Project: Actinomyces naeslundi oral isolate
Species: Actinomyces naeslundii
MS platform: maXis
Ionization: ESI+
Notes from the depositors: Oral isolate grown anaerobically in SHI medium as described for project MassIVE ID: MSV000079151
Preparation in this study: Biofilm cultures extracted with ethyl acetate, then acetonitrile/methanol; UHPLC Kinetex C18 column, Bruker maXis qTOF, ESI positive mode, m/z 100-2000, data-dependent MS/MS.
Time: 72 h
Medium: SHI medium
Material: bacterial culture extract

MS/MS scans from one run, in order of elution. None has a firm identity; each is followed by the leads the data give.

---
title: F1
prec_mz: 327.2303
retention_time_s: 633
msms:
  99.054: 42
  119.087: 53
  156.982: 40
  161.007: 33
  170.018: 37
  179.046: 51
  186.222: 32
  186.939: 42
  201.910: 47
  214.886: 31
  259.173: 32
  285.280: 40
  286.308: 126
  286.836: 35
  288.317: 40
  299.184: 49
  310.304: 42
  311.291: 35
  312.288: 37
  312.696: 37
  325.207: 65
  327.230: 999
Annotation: Ion formula probably C20H32NaO2+. Another ion of the same compound would help confirm this.

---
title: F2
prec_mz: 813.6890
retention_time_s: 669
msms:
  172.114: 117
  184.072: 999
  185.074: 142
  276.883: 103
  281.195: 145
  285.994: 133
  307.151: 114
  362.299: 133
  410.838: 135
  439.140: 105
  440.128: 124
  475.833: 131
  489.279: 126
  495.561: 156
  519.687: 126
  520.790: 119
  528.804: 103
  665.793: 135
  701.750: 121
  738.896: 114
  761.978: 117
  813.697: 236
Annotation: Ion formula probably C47H94N2O6P+.

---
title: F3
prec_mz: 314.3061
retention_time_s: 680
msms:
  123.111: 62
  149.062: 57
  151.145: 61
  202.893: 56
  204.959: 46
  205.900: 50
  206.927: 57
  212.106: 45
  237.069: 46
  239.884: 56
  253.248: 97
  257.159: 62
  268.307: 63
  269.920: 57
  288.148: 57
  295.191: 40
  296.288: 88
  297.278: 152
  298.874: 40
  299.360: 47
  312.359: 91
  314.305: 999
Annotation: Ion formula probably C19H40NO2+.

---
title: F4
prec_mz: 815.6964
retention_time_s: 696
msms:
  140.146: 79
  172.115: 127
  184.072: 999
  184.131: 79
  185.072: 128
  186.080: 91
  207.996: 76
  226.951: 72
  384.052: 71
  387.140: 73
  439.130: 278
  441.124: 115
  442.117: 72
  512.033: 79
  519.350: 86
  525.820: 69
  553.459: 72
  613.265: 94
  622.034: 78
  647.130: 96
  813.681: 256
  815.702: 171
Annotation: Tentatively the lipid SM 42:2;O2 (C47H93N2O6P, [M+H]+). What was isolated is the M+2 isotope of that ion.

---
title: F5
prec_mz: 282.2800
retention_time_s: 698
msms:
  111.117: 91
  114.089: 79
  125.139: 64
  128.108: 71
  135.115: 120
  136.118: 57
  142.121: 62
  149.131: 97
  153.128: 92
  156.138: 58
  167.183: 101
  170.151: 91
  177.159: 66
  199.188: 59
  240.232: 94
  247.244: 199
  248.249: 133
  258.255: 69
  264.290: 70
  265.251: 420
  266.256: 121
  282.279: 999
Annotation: Ion formula C18H36NO+; adduct and structure open.

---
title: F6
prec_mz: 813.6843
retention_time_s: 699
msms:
  116.054: 72
  120.987: 56
  124.999: 68  # C2H6O4P+
  184.072: 999  # C5H15NO4P+
  210.186: 72
  216.921: 57
  322.943: 55
  324.884: 60
  325.010: 67
  365.134: 64
  407.332: 58
  437.938: 62
  439.132: 160
  440.120: 55
  441.130: 64
  485.120: 62
  516.859: 63
  539.729: 61
  577.691: 72
  590.823: 55
  656.499: 61  # C37H71NO6P+
  813.677: 191  # C47H94N2O6P+ precursor
Annotation: Likely the lipid SM 42:2;O2 (C47H93N2O6P, [M+H]+).

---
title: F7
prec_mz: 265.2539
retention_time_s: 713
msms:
  91.055: 51
  107.083: 77
  109.101: 84  # C8H13+
  111.080: 54  # C7H11O+
  121.102: 146
  123.120: 76
  124.119: 62
  125.136: 75
  127.111: 61  # C8H15O+
  135.117: 113  # C10H15+
  139.117: 67
  149.131: 81  # C11H17+
  150.137: 91
  163.147: 122  # C12H19+
  165.162: 89
  175.148: 51
  177.165: 51
  191.182: 87
  247.241: 519  # C18H31+ loss of H2O
  248.247: 87
  249.248: 51
  265.251: 999  # C18H33O+ precursor
Annotation: Ion formula C18H33O+; adduct and structure open.

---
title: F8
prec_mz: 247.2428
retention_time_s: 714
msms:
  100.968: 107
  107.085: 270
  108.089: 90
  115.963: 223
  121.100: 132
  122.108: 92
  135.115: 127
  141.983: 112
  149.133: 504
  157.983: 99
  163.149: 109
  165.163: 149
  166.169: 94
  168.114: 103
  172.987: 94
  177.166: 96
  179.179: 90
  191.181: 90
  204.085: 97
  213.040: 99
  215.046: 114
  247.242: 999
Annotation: Ion formula probably C18H31+.
